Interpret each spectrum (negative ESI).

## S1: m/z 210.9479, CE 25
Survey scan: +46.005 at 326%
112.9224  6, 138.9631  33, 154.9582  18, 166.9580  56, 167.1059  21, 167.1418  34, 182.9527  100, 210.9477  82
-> Likely inorganic or metal-containing ion. Retention time: 3.3 min.

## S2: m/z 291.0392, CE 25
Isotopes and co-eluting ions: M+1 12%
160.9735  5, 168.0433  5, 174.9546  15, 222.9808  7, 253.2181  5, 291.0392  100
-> Likely inorganic or metal-containing ion. Retention time: 3.3 min.

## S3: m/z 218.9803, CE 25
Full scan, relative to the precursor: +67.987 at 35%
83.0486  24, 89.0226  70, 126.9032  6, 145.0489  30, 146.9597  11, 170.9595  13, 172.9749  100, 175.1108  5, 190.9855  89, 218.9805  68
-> Likely inorganic or metal-containing ion. Retention time: 3.4 min.

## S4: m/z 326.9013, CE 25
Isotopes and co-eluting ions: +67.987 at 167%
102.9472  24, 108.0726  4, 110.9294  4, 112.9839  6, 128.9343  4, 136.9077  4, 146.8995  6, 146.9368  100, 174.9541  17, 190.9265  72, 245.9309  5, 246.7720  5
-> Likely inorganic or metal-containing ion. Retention time: 3.4 min.

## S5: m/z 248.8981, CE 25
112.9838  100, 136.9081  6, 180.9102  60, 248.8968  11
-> Likely inorganic or metal-containing ion. The spectrum may be mixed. Retention time: 3.5 min.

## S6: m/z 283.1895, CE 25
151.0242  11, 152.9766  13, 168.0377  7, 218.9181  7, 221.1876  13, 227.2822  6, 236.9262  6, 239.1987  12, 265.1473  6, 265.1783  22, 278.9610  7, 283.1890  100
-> Ion formula probably C16H27O4-. This scan alone may not settle the call. Retention time: 3.6 min.

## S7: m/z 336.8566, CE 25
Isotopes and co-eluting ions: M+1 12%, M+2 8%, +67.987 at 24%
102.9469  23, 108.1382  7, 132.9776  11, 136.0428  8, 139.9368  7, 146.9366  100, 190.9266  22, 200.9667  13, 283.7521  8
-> Likely inorganic or metal-containing ion. Retention time: 3.7 min.

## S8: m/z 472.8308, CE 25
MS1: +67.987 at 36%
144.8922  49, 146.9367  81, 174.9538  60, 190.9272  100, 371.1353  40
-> Likely inorganic or metal-containing ion. Retention time: 3.7 min.

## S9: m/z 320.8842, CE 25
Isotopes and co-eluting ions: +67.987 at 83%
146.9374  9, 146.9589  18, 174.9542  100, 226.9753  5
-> Likely inorganic or metal-containing ion. Retention time: 3.8 min.

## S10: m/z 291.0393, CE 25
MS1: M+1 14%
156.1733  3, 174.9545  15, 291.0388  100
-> Likely inorganic or metal-containing ion. This scan alone may not settle the call. Retention time: 3.8 min.

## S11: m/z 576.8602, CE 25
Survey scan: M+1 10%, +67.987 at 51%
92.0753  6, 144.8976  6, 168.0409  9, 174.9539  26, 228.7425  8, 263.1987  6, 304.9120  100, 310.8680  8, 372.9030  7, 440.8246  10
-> Likely inorganic or metal-containing ion. Retention time: 3.9 min.

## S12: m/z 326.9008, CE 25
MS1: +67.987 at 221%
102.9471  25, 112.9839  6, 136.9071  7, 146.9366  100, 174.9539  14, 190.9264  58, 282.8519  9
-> Likely inorganic or metal-containing ion. Retention time: 3.9 min.

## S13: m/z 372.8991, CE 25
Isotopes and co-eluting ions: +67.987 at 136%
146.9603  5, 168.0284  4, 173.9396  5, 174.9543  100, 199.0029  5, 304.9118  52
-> Likely inorganic or metal-containing ion. Retention time: 4.0 min.

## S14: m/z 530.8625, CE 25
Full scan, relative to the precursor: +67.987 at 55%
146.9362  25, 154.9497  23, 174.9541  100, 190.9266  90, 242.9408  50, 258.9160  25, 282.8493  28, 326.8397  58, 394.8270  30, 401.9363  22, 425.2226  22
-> Likely inorganic or metal-containing ion. Retention time: 4.0 min.

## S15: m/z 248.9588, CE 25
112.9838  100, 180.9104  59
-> Likely inorganic or metal-containing ion. This scan alone may not settle the call. The spectrum may be mixed. Retention time: 4.0 min.

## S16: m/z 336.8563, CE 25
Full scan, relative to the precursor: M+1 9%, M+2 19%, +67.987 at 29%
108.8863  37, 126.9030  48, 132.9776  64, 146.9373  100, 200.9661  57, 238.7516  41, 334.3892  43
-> Likely inorganic or metal-containing ion. Retention time: 4.1 min.

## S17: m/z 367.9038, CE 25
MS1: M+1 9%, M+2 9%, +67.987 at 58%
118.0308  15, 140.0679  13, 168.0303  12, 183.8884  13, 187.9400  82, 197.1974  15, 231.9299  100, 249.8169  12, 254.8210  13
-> Likely inorganic or metal-containing ion. Retention time: 4.1 min.

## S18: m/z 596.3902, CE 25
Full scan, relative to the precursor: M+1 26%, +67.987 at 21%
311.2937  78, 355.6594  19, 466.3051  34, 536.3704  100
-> The ion is C29H59NO9P-. Retention time: 4.2 min.

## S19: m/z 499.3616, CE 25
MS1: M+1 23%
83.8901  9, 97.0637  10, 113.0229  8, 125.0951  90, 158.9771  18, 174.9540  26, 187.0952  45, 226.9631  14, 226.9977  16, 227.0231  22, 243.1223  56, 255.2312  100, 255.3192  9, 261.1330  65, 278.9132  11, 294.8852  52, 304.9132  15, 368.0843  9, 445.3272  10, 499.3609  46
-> Candidate ion formulas, none certain: C22H52N4O6P- (score 0.23, explains 64%). Retention time: 4.2 min.

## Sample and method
Organism: Mus musculus
Acquired on: Thermo Q Exactive Plus Orbitrap
Sample: genotype: LBP overexpression knock-in (LBP KI/KI); time: 16 weeks; treatment: high-fat diet; material: liver; method: negative mode, reversed phase C18; chromatography: Reversed phase; ACQUITY UPLC CSH C18 (100 x 2.1mm,1.7um)
Dataset: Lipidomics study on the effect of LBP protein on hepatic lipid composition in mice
